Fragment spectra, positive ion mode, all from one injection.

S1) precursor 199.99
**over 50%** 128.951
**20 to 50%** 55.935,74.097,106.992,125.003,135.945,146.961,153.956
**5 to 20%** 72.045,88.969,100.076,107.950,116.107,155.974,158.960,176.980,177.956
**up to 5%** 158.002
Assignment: Reads as iron adduct ion (FeC4H13O3Cl+). Elutes at 3.2 min.

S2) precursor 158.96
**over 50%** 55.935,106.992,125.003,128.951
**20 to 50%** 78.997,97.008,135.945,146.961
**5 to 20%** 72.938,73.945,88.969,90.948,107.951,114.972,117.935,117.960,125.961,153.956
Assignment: Reads as inorganic or metal-containing ion. Elutes at 3.2 min.

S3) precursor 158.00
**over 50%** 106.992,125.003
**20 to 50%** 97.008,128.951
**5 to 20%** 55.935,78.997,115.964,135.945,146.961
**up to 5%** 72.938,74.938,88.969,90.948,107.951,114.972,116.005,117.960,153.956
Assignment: Reads as inorganic or metal-containing ion. Elutes at 3.2 min.

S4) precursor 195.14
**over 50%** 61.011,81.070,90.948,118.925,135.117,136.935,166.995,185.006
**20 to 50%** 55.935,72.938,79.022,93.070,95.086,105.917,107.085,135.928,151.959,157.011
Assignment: Low-mass fragments fit 95.086 C7H11+, 93.070 C7H9+, 81.070 C6H9+. Elutes at 3.2 min.

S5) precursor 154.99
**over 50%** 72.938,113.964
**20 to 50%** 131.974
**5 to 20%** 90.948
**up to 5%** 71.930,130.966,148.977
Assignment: Reads as inorganic or metal-containing ion. Elutes at 3.2 min.

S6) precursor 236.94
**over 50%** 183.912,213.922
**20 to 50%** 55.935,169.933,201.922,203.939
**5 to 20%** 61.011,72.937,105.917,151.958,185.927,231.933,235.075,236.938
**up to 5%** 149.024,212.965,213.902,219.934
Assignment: Reads as inorganic or metal-containing ion. Elutes at 3.2 min.

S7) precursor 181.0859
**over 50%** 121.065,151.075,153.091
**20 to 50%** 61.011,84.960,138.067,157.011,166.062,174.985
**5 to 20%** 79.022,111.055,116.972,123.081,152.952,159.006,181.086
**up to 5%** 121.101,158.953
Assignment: Low-mass fragments fit 123.081 C8H11O+, 121.065 C8H9O+, 111.055 C5H7N2O+. Elutes at 3.2 min.

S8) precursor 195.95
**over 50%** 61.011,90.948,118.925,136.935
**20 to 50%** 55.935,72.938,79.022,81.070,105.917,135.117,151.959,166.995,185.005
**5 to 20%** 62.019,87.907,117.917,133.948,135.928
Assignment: Reads as iron adduct ion (FeC4H4N4S+). A better scan would help confirm this. Elutes at 3.2 min.

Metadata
Species: Euphorbiaceae
MS platform: Q-Exactive Plus
Preparation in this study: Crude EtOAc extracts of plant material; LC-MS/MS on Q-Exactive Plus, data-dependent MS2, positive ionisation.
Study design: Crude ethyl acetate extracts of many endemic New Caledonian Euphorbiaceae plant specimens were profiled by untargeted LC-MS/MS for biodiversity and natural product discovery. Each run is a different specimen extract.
Setting: New Caledonia
Material: plant crude extract
Extract: ethyl acetate
Method: Q-Exactive Plus, ddMS2, positive mode
Study: New Caledonian Euphorbiaceae part2
